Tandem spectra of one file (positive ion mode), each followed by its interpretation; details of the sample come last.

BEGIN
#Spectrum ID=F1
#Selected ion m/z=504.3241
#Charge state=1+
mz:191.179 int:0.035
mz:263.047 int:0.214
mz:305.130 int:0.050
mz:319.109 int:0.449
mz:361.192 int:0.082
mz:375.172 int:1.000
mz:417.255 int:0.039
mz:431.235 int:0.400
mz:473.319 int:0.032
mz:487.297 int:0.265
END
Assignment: Tentatively CC(C)(C)c1cc2c(c(C(C)(C)C)c1)OP(=O)(O)Oc1c(cc(C(C)(C)C)cc1C(C)(C)C)C2 (C29H43O4P, [M+NH4]+). Confidence 0.63. Elutes at 5.9 min.
Ranked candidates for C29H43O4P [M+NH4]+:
  CC(C)(C)c1cc2c(c(C(C)(C)C)c1)OP(=O)(O)Oc1c(cc(C(C)(C)C)cc1C(C)(C)C)C2: 63%
  other: 37%

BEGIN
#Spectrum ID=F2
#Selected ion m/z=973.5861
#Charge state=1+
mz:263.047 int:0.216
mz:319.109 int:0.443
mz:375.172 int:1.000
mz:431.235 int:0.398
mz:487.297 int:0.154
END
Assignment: Main product ions: 375.172 C21H28O4P+, 319.109 C17H20O4P+, 263.047 C13H12O4P+. Ion formula probably C58H87O8P2+. Confidence 0.83. Elutes at 5.6 min.
Ranked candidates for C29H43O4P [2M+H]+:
  CC(C)(C)c1cc2c(c(C(C)(C)C)c1)OP(=O)(O)Oc1c(cc(C(C)(C)C)cc1C(C)(C)C)C2: 30%
  other: 70%

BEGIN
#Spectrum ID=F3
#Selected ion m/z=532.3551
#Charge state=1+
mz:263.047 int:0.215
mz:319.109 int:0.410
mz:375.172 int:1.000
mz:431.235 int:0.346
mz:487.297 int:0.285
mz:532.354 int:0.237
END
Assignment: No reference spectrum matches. Tentative formulas, best first: C31H51NO4P+ (score 0.39, explains 100%). Losses from the precursor: C2H7N to 487.297. Elutes at 5.7 min.

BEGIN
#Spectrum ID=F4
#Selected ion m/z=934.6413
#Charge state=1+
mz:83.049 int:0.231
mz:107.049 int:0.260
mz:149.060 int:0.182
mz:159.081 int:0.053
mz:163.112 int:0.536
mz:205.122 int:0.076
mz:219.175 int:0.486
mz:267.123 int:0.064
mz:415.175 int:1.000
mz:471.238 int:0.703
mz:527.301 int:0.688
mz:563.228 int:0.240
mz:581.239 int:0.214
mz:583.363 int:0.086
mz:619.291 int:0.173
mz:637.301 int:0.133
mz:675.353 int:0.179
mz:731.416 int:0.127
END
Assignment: Peaks explained: 471.238 C27H35O7+, 415.175 C23H27O7+. [M+NH4]+ of C56H84O10, probably CC(C)(C)c1cc(CCC(=O)OCC(CO)(COC(=O)CCc2cc(C(C)(C)C)c(O)c(C(C)(C)C)c2)COC(=O)CCc2cc(C(C)(C)C)c(O)c(C(C)(C)C)c2)cc(C(C)(C)C)c1O. Confidence 0.75. Elutes at 6.0 min.
Ranked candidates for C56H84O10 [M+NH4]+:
  CC(C)(C)c1cc(CCC(=O)OCC(CO)(COC(=O)CCc2cc(C(C)(C)C)c(O)c(C(C)(C)C)c2)COC(=O)CCc2cc(C(C)(C)C)c(O)c(C(C)(C)C)c2)cc(C(C)(C)C)c1O: 75%
  other: 25%

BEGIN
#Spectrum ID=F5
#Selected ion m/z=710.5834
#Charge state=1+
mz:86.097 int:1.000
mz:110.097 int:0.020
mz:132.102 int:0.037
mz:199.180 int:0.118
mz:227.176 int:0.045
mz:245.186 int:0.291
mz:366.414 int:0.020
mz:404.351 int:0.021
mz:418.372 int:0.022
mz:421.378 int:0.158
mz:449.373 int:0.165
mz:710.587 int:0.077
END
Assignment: Ion formula probably C39H76N5O6+. Confidence 0.62. Elutes at 6.1 min.
Ranked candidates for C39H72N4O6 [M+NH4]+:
  CCCCCCCCCCCCC1CC(=O)NC(CC(C)C)C(=O)NC(CC(C)C)C(=O)NC(CC(C)C)C(=O)NC(CC(C)C)C(=O)O1 (in silico): 10%
  other: 90%

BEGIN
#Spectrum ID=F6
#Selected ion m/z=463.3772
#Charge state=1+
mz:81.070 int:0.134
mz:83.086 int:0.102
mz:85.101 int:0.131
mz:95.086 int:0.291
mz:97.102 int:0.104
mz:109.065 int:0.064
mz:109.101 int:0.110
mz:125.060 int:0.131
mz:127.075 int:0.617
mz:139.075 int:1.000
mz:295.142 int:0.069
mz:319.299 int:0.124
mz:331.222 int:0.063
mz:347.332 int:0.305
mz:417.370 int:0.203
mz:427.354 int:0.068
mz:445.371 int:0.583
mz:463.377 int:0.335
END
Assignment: Ion formula probably C29H51O4+. Confidence 0.58. Elutes at 6.1 min.
Ranked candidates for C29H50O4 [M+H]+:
  Alpha-Tocospiro A, CC(=O)C1(O)C(C)=C(C)C(=O)C12CCC(C)(CCCC(C)CCCC(C)CCCC(C)C)O2: 24%
  CC(=O)C12OC(C)(CCCC(C)CCCC(C)CCCC(C)C)CCC1(O)C(=O)C(C)=C2C: 7%
  CC1=C(C)C(=O)C2(C)OC(C)(CCCC(C)CCCC(C)CCCC(C)C)CCC2(O)C1=O: 5%
  CC1=C(C)C(=O)C2(CCC(C)(O)CCCC(C)CCCC(C)CCCC(C)C)OC2(C)C1=O: 5%
  CC1=C(C)C(=O)C2(CCC(C)(CCCC(C)CCCC(C)CCCC(C)C)O2)C(C)(O)C1=O: 5%
  other: 54%

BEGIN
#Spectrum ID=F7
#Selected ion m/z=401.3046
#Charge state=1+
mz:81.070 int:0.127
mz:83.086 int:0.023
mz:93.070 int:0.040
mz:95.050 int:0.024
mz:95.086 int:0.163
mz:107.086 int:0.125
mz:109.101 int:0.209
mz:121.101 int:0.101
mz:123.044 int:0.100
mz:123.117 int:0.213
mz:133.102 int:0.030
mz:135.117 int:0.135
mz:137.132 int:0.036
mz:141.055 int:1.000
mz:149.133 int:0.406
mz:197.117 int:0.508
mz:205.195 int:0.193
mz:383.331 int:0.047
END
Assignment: C26H41O3+; most likely C26H40O3 as [M+H]+. No structure assigned. Likely class: Prenol lipids. Confidence 0.85. Elutes at 5.9 min.

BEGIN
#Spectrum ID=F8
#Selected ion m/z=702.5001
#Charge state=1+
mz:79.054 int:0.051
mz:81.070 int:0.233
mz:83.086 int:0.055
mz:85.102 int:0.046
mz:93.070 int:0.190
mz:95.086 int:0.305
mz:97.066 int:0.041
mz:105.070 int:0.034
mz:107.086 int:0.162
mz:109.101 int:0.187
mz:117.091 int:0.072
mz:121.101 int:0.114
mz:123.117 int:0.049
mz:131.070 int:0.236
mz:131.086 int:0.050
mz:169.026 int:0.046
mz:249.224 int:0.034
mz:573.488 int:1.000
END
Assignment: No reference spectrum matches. No confident formula. By mass alone: 109.101 C8H13+, 107.086 C8H11+, 95.086 C7H11+, 93.070 C7H9+, 81.070 C6H9+. Elutes at 5.8 min.

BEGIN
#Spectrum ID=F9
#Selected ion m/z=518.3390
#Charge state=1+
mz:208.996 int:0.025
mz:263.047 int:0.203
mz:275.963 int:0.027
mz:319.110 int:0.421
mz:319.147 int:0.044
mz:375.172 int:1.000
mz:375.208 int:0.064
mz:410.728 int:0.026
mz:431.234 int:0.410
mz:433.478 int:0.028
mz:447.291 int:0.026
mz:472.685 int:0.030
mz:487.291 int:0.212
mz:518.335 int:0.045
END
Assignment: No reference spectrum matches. Tentative formulas, best first: C30H49NO4P+ (score 0.21, explains 72%). Elutes at 6.0 min.

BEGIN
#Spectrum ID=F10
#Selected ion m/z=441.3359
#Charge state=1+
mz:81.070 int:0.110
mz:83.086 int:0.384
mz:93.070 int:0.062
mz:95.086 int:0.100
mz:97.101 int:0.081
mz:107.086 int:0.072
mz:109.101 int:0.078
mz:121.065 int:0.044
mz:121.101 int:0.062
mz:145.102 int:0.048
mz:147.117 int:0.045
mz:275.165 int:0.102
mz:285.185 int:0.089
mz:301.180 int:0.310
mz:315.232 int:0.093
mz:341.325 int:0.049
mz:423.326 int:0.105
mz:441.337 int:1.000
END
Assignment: The ion is C29H45O3+. This scan alone may not settle the call. Confidence 0.96. Elutes at 5.6 min.

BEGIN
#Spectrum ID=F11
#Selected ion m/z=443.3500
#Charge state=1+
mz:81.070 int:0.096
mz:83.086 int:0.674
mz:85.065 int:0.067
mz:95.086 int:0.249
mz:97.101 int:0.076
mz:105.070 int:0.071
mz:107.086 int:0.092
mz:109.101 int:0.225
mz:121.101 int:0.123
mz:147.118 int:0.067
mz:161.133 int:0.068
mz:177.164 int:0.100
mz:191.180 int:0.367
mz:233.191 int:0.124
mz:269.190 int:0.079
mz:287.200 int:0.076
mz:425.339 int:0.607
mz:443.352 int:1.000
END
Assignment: Ion formula probably C29H47O3+. This scan alone may not settle the call. Confidence 0.76. Elutes at 6.0 min.

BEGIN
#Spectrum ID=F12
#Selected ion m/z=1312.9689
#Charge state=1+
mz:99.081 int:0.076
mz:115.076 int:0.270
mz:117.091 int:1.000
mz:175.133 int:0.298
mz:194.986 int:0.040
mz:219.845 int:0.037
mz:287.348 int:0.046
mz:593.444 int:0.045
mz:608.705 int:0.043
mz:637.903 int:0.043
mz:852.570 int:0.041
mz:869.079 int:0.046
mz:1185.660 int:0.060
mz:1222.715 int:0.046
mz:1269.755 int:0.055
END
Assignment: Main product ions: 175.133 C9H19O3+, 117.091 C6H13O2+, 115.076 C6H11O2+, 99.081 C6H11O+. Tentatively CC(O)COC(C)COC(C)COC(C)COC(C)COC(C)COC(C)COC(C)COC(C)COC(C)COC(C)COC(C)COC(C)COC(C)COC(C)COC(C)COC(C)COC(C)COC(C)COC(C)COC(C)COC(C)CO (C66H134O23, [M+NH4]+). Confidence 0.58. Elutes at 5.9 min.
Ranked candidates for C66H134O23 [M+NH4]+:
  CC(O)COC(C)COC(C)COC(C)COC(C)COC(C)COC(C)COC(C)COC(C)COC(C)COC(C)COC(C)COC(C)COC(C)COC(C)COC(C)COC(C)COC(C)COC(C)COC(C)COC(C)COC(C)CO: 58%
  other: 42%

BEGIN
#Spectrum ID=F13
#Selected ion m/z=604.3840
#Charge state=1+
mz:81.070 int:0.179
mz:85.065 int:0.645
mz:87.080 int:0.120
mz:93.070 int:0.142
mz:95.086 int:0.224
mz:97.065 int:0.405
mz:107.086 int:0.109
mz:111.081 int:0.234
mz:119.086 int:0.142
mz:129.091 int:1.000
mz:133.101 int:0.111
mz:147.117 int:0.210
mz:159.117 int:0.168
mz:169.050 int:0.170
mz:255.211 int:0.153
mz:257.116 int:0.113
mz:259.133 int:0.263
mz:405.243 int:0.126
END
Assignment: Tentatively Tetronomycin, C=C1OC(=O)C(C(=O)C(C)C2C(C)CCCC2C=C(CO)C2OC(C=CCC3CCC(C(C)OC)O3)CCC2C)=C1O (C34H50O8, [M+NH4]+). Confidence 0.65. Elutes at 5.6 min.
Ranked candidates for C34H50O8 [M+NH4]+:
  Tetronomycin, C=C1OC(=O)C(C(=O)C(C)C2C(C)CCCC2C=C(CO)C2OC(C=CCC3CCC(C(C)OC)O3)CCC2C)=C1O: 65%
  other: 35%

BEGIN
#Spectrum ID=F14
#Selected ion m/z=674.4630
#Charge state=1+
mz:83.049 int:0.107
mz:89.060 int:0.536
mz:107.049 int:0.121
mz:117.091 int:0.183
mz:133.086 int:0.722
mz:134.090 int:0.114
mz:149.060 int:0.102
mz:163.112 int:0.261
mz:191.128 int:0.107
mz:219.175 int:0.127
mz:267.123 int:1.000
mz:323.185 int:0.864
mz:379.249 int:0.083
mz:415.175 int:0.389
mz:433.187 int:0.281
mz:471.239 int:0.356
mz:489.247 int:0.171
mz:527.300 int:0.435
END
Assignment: Assigned ions: 489.247 C27H37O8+, 433.187 C23H29O8+, 323.185 C18H27O5+, 267.123 C14H19O5+, 163.112 C11H15O+, 117.091 C6H13O2+. Tentatively CC(C)(C)c1cc(CCC(=O)OCC(CO)(CO)COC(=O)CCc2cc(C(C)(C)C)c(O)c(C(C)(C)C)c2)cc(C(C)(C)C)c1O (C39H60O8, [M+NH4]+). Confidence 0.56. Elutes at 5.6 min.
Ranked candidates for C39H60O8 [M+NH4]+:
  CC(C)(C)c1cc(CCC(=O)OCC(CO)(CO)COC(=O)CCc2cc(C(C)(C)C)c(O)c(C(C)(C)C)c2)cc(C(C)(C)C)c1O: 56%
  other: 44%

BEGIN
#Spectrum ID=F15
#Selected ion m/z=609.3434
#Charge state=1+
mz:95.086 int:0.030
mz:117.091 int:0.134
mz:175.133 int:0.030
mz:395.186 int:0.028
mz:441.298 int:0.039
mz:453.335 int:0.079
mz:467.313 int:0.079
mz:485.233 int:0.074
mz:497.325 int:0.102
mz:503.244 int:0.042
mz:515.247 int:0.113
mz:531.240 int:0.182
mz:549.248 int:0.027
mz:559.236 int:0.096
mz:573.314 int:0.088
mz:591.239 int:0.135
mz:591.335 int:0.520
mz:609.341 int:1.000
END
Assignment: Ion formula probably C34H50NaO8+. Another ion of the same compound would help confirm this. Elutes at 5.7 min.

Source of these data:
Species: Cucumis melo
Mass spectrometer: q-exactive
This injection: time: 45 days plant; treatment: seed bacterization with Bacillus subtilis 3610; material: root
Title: Bacterized plants 2 - control and 3610
Repository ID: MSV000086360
